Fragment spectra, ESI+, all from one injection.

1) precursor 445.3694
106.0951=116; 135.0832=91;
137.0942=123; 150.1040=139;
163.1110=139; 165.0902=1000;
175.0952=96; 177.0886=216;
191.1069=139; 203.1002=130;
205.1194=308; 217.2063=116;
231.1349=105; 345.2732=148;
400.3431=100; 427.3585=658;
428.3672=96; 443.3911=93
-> Mass differences fit H2O to 427.3585. Observed at 6.6 min.

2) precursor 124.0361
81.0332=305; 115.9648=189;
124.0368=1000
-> Best ion formula, uncertain: C4H7NNaO2+. This scan alone may not settle the call. Observed at 7.3 min.

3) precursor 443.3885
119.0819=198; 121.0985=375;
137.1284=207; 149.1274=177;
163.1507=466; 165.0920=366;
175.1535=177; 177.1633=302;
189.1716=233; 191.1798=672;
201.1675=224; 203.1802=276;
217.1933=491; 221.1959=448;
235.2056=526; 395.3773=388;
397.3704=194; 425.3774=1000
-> Ion formula C30H51O2+; adduct and structure open. Observed at 6.7 min.

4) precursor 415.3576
95.0835=29; 123.0782=69;
127.1430=21; 147.0782=40;
147.1190=28; 151.0749=1000 [C9H11O2+];
152.0792=114; 161.1324=38;
165.0874=31; 176.0845=33;
177.0898=80 [C11H13O2+]; 179.1136=21;
191.1074=249; 205.1200=28;
273.2216=48 [C19H29O+]
-> Best ion formula, uncertain: C28H47O2+. This scan alone may not settle the call. Confidence 0.70. Observed at 7.1 min.
Ranked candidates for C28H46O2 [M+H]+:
  5% CC(C)=CCCC(C)CCCC(C)CCCC1(C)CCc2cc(O)c(C)c(C)c2O1
  3% CC(=CCCC(C)CCCC1(C)CCc2c(C)c(O)cc(C)c2O1)CCCC(C)C
  3% CC(C)=CCCC(C)CCCC(C)CCCC1(C)CCc2c(C)c(O)cc(C)c2O1
  89% other

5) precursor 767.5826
133.1000=39; 161.1315=37;
215.1752=41; 247.1677=39;
309.2597=65; 337.2508=47 [C24H33O+];
355.2627=174 [C24H35O2+]; 356.2658=36;
357.2791=1000 [C24H37O2+]; 358.2819=256;
359.2873=39; 373.2739=166 [C24H37O3+];
374.2754=38; 375.2882=43 [C24H39O3+];
713.5485=57 [C48H73O4+]; 729.5432=206;
730.5473=157 [C48H74O5+•]; 731.5499=50
-> Ion C48H79O7+, likely [M+H]+ of C48H78O7; structure open. Confidence 0.75. Observed at 7.1 min.
Ranked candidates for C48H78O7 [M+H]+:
  11% CC(CCC(=O)OC1CCC2(C)C(CCC3C2CC(O)C2(C)C(C(C)CCC(=O)O)CCC32)C1)C1CCC2C3CCC4CC(O)CCC4(C)C3CC(O)C12C
  5% CC(CCC(=O)OC1CCC2(C)C(C1)CC(O)C1C2CCC2(C)C(C(C)CCC(=O)O)CCC12)C1CCC2C3C(O)CC4CC(O)CCC4(C)C3CCC12C
  84% other

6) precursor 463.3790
111.1161=24; 149.0954=25;
163.1111=23; 165.0905=534 [C10H13O2+];
166.0941=45; 177.0896=28;
191.1066=28; 205.1220=106 [C13H17O2+];
206.1234=22; 232.1426=23;
345.2805=40; 371.2942=27;
399.3266=24; 409.3486=26;
427.3574=1000 [C29H47O2+]; 428.3601=316;
429.3637=62; 445.3655=32
-> [M+H]+ of C29H50O4; a weak lead is Cc1c(C)c2c(c(C)c1O)CCC(C)(CCCC(C)CCCC(C)(O)CCCC(C)(C)O)O2 or something close to it. Confidence 0.51. Observed at 6.7 min.
Ranked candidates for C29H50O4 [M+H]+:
  37% Cc1c(C)c2c(c(C)c1O)CCC(C)(CCCC(C)CCCC(C)(O)CCCC(C)(C)O)O2
  10% CC1=C(C)C(=O)C(CCC(C)(O)CCCC(C)CCCC(C)CCCC(C)(C)O)=C(C)C1=O
  9% Cc1c(C)c2c(c(C)c1O)CCC(C)(CCCC(C)CC(O)CC(C)CCCC(C)(C)O)O2
  4% Cc1c(C)c2c(c(C)c1O)CC(O)C(C)(CCCC(C)CCCC(C)CCCC(C)CO)O2 (in silico)
  40% other

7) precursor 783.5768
105.0702=102 [C8H9+]; 133.1047=91;
145.0978=71; 147.1208=69;
187.1491=73; 227.1780=66 [C17H23+];
319.2448=132; 355.2608=1000 [C24H35O2+];
356.2702=296 [C24H36O2+•]; 357.2762=213 [C24H37O2+];
358.2828=112; 373.2651=73;
711.5351=127 [C48H71O4+]; 712.5336=96;
729.5450=107 [C48H73O5+]; 730.5339=78;
730.5746=78; 747.5860=83
-> Ion C48H79O8+, likely [M+H]+ of C48H78O8; structure open. Confidence 0.74. Observed at 6.7 min.

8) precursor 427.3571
83.0857=219 [C6H11+]; 95.0854=59 [C7H11+];
122.0738=63; 149.0985=132;
161.0632=48; 165.0902=1000 [C10H13O2+];
165.1225=42; 166.0934=158;
189.0972=49; 189.1265=62 [C13H17O+];
191.1090=81; 203.0951=46;
205.1260=128; 219.1428=52;
233.1501=51; 331.2654=43;
399.3310=44; 427.3582=313 [C29H47O2+ (precursor)]
-> Ion C29H47O2+, likely [M+H]+ of C29H46O2; structure open. Confidence 0.84. Observed at 6.6 min.
Ranked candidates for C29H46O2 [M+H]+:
  32% CC(C)=CCCC(C)=CCCC(C)CCCC1(C)CCc2c(C)c(O)c(C)c(C)c2O1
  16% Cc1c(C)c2c(c(C)c1O)CCC(C)(CCCC(C)CC=CC(C)C=CCC(C)C)O2
  3% CC(C)=CCCC(C)CCCC(C)=CCCC1(C)CCc2c(C)c(O)c(C)c(C)c2O1 (in silico)
  49% other

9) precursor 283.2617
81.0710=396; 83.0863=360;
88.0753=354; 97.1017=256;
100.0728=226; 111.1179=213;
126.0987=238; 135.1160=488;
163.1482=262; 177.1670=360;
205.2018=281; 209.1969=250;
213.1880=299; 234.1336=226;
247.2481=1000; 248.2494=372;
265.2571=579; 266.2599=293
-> Best ion formula, uncertain: C18H35O2+. Much of the strong signal is not assigned to this ion. Observed at 7.0 min.

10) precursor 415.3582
83.0844=34; 95.0884=34;
97.0989=20; 119.0892=45;
123.0826=129; 135.0775=20;
151.0744=1000 [C9H11O2+]; 152.0769=28;
161.1274=30; 163.1060=44;
176.0850=26; 177.0916=80;
191.1038=355; 205.0882=21;
205.1224=96 [C13H17O2+]; 220.0745=31;
273.2199=44 [C19H29O+]; 415.3608=39
-> Best ion formula, uncertain: C28H47O2+. This scan alone may not settle the call. Confidence 0.70. Observed at 7.1 min.
Ranked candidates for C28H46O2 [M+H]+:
  5% CC(C)=CCCC(C)CCCC(C)CCCC1(C)CCc2cc(O)c(C)c(C)c2O1
  3% CC(=CCCC(C)CCCC1(C)CCc2c(C)c(O)cc(C)c2O1)CCCC(C)C
  3% CC(C)=CCCC(C)CCCC(C)CCCC1(C)CCc2c(C)c(O)cc(C)c2O1
  89% other

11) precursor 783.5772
131.0851=37; 145.1013=74 [C11H13+];
161.1312=38; 171.1143=36;
237.1605=36; 241.1946=40 [C18H25+];
254.2083=35; 319.2428=55;
337.2500=73 [C24H33O+]; 355.2639=1000 [C24H35O2+];
356.2670=236; 357.2786=207 [C24H37O2+];
373.2736=75 [C24H37O3+]; 485.3586=39;
729.5453=107 [C48H73O5+]; 730.5501=47;
748.5622=58; 766.5801=30
-> [M+H]+ of C48H78O8; a weak lead is CC(CCC(=O)O)C1CCC2C3C(O)CC4CC(OC(=O)CCC(C)C5CCC6C7C(O)CC8CC(O)CCC8(C)C7CC(O)C56C)CCC4(C)C3CCC12C or something close to it. Confidence 0.51. Observed at 6.7 min.
Ranked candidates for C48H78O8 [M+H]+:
  42% CC(CCC(=O)O)C1CCC2C3C(O)CC4CC(OC(=O)CCC(C)C5CCC6C7C(O)CC8CC(O)CCC8(C)C7CC(O)C56C)CCC4(C)C3CCC12C
  12% CC(CCC(=O)OC1CCC2(C)C(C1)CC(O)C1C2CC(O)C2(C)C(C(C)CCC(=O)O)CCC12)C1CCC2C3CCC4CC(O)CCC4(C)C3CC(O)C12C
  7% CC(CCC(=O)OC1CCC2(C)C(C1)CC(O)C1C2CC(O)C2(C)C(C(C)CCC(=O)O)CCC12)C1CCC2C3C(O)CC4CC(O)CCC4(C)C3CCC12C
  39% other

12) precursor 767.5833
135.1150=39; 161.1313=37;
215.1790=41 [C16H23+]; 261.1847=33;
309.2587=43; 337.2540=45;
339.2677=48 [C24H35O+]; 355.2637=184 [C24H35O2+];
356.2667=35; 357.2793=1000 [C24H37O2+];
358.2831=221; 373.2731=166 [C24H37O3+];
374.2788=45; 375.2870=37;
713.5536=53; 729.5484=233;
730.5530=128 [C48H74O5+•]; 731.5511=41
-> Ion C48H79O7+, likely [M+H]+ of C48H78O7; structure open. Confidence 0.75. Observed at 7.1 min.
Ranked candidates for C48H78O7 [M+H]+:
  11% CC(CCC(=O)OC1CCC2(C)C(CCC3C2CC(O)C2(C)C(C(C)CCC(=O)O)CCC32)C1)C1CCC2C3CCC4CC(O)CCC4(C)C3CC(O)C12C
  5% CC(CCC(=O)OC1CCC2(C)C(C1)CC(O)C1C2CCC2(C)C(C(C)CCC(=O)O)CCC12)C1CCC2C3C(O)CC4CC(O)CCC4(C)C3CCC12C
  84% other

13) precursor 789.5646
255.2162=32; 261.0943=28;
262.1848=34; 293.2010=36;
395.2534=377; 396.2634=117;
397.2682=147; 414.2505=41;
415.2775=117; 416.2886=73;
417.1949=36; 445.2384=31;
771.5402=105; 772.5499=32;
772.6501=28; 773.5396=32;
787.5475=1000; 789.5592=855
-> Best ion formula, uncertain: C48H78NaO7+. Another ion of the same compound would help confirm this. Observed at 7.1 min.

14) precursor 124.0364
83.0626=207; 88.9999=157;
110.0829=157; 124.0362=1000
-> Best ion formula, uncertain: C4H7NNaO2+. This scan alone may not settle the call. Observed at 7.7 min.

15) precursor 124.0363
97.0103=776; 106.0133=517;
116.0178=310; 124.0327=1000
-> Best ion formula, uncertain: C4H7NNaO2+. This scan alone may not settle the call. Observed at 7.6 min.

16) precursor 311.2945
81.0696=163 [C6H9+]; 83.0865=303;
95.0851=200 [C7H11+]; 97.1018=256 [C7H13+];
109.0996=133; 111.1165=124 [C8H15+];
121.0998=320 [C9H13+]; 135.1170=224 [C10H15+];
149.1317=240 [C11H17+]; 163.1460=222;
167.1446=89; 177.1613=158;
191.1803=185; 247.2421=1000 [C18H31+];
248.2471=258; 265.2531=804 [C18H33O+];
266.2532=172; 311.2938=444 [C20H39O2+ (precursor)]
-> Ion C20H39O2+, likely [M+H]+ of C20H38O2; structure open. This scan alone may not settle the call. Confidence 0.78. Observed at 6.9 min.

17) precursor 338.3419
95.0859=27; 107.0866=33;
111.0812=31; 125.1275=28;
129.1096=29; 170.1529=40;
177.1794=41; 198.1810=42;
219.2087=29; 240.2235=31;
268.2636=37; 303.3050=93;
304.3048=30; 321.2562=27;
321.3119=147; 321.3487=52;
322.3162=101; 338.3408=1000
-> Best ion formula, uncertain: C22H44NO+. Observed at 7.8 min.

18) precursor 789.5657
107.0883=16; 136.1224=17;
149.1306=21; 187.1496=19;
275.1987=18; 357.2744=153 [C22H38NaO2+];
358.2813=45; 397.2710=246;
397.3221=29; 398.2785=75;
415.2820=332; 416.2895=79;
417.2828=19; 433.2852=27;
434.2997=38; 584.1850=16;
718.9462=17; 789.5621=1000 [C48H78NaO7+ (precursor)]
-> Best ion formula, uncertain: C48H78NaO7+. Confidence 0.62. Observed at 7.5 min.
Ranked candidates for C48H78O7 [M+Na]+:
  30% CC(CCC(=O)O)C1CCC2C3C(O)CC4CC(OC(=O)CCC(C)C5CCC6C7CCC8CC(O)CCC8(C)C7CC(O)C56C)CCC4(C)C3CCC12C
  5% CC(CCC(=O)OC1CCC2(C)C(C1)CC(O)C1C2CCC2(C)C(C(C)CCC(=O)O)CCC12)C1CCC2C3C(O)CC4CC(O)CCC4(C)C3CCC12C
  5% CC(CCC(=O)OC1CCC2(C)C(CCC3C2CC(O)C2(C)C(C(C)CCC(=O)O)CCC32)C1)C1CCC2C3CCC4CC(O)CCC4(C)C3CC(O)C12C
  4% CC(CCC(=O)OC1CC2CC(O)CCC2(C)C2CCC3(C)C(C(C)CCC(=O)O)CCC3C12)C1CCC2C3C(O)CC4CC(O)CCC4(C)C3CCC12C
  56% other

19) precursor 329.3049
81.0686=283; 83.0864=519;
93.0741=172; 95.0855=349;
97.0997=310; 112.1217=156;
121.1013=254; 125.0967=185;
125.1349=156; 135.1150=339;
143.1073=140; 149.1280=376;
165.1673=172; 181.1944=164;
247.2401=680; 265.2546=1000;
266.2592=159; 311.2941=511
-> Best ion formula, uncertain: C20H41O3+. This scan alone may not settle the call. Observed at 6.8 min.

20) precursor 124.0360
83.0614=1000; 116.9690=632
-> Best ion formula, uncertain: C4H7NNaO2+. This scan alone may not settle the call. Observed at 7.2 min.

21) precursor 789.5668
135.0776=29 [C7H12NaO+]; 135.1114=22;
149.0939=30 [C8H14NaO+]; 223.1724=29;
225.0739=25 [C11H13O5+]; 247.1137=22 [C9H20NaO6+];
259.0618=36; 261.1791=44;
357.2731=105 [C22H38NaO2+]; 358.2828=41;
367.1639=27; 387.2893=24 [C25H39O3+];
397.2701=319; 398.2651=34 [C22H38O6+•];
415.2791=222 [C24H40NaO4+]; 416.2819=111;
433.2856=39; 789.5617=1000 [C48H78NaO7+ (precursor)]
-> Best ion formula, uncertain: C48H78NaO7+. This scan alone may not settle the call. Confidence 0.67. Observed at 7.5 min.

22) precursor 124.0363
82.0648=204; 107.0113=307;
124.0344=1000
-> Best ion formula, uncertain: C4H7NNaO2+. This scan alone may not settle the call. Observed at 7.2 min.

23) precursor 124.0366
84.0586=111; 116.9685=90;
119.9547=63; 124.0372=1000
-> Best ion formula, uncertain: C4H7NNaO2+. This scan alone may not settle the call. Observed at 7.2 min.

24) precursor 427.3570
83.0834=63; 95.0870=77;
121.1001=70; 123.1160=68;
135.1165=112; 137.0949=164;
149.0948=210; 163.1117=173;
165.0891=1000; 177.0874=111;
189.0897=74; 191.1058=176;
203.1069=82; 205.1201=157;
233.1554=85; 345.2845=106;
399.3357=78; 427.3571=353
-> Ion C29H47O2+, likely [M+H]+ of C29H46O2; structure open. Much of the strong signal is not assigned to this ion. Observed at 6.7 min.

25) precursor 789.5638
124.0875=14; 149.1342=19;
161.1320=23 [C12H17+]; 197.0795=13 [C10H13O4+];
221.0739=14; 357.2805=29;
358.2826=91; 359.2833=35;
397.2699=230 [C24H38NaO3+]; 398.2702=61;
399.2674=26 [C29H35O+]; 415.2827=245;
416.2837=71; 417.2843=17;
433.2909=56; 714.5581=26 [C48H74O4+•];
773.1713=14; 789.5618=1000 [C48H78NaO7+ (precursor)]
-> Best ion formula, uncertain: C48H78NaO7+. Confidence 0.58. Observed at 7.5 min.
Ranked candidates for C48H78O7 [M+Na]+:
  15% CC(CCC(=O)OC1CCC2(C)C(C1)CC(O)C1C2CCC2(C)C(C(C)CCC(=O)O)CCC12)C1CCC2C3C(O)CC4CC(O)CCC4(C)C3CCC12C
  5% CC(CCC(=O)OC1CCC2(C)C(CCC3C2CC(O)C2(C)C(C(C)CCC(=O)O)CCC32)C1)C1CCC2C3CCC4CC(O)CCC4(C)C3CC(O)C12C
  4% CC(CCC(=O)O)C1CCC2C3C(O)CC4CC(OC(=O)CCC(C)C5CCC6C7CCC8CC(O)CCC8(C)C7CC(O)C56C)CCC4(C)C3CCC12C
  4% CC(CCC(=O)OC1CC2C(CCC3CC(O)CCC32C)C2CCC(C(C)CCC(=O)O)C12C)C1CCC2C3CCC4CC(O)CCC4(C)C3CC(O)C12C
  72% other
